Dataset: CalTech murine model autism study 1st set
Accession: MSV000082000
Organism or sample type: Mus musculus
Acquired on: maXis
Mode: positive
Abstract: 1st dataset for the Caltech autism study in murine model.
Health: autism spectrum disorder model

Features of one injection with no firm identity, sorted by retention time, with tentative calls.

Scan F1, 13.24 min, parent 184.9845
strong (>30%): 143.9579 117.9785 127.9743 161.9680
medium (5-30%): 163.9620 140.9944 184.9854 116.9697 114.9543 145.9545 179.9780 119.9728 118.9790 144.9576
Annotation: Likely inorganic or metal-containing ion.

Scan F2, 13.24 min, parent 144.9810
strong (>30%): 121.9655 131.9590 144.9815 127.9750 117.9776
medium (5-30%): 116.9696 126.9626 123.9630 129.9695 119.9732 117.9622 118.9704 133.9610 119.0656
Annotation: Likely inorganic or metal-containing ion.

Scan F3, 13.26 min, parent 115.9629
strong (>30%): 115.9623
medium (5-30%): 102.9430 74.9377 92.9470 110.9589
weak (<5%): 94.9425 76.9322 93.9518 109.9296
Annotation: Likely inorganic or metal-containing ion.

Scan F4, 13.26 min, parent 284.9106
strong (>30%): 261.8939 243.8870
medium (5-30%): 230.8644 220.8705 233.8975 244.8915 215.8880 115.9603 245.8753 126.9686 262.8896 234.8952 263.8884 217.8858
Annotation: Likely inorganic or metal-containing ion.

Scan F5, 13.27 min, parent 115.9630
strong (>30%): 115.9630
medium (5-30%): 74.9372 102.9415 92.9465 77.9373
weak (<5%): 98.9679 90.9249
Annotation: Likely inorganic or metal-containing ion.

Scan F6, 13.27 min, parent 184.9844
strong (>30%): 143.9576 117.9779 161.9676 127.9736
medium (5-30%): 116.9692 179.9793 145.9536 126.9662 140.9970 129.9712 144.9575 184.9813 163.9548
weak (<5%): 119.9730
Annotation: Likely inorganic or metal-containing ion.

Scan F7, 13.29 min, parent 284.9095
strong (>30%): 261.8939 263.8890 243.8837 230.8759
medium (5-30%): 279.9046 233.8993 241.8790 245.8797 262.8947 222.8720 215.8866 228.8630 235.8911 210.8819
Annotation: Likely inorganic or metal-containing ion.

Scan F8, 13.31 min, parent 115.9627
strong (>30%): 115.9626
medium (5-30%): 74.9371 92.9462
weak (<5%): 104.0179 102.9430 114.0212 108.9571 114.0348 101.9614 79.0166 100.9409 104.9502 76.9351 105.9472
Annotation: Likely inorganic or metal-containing ion. This scan alone may not settle the call.
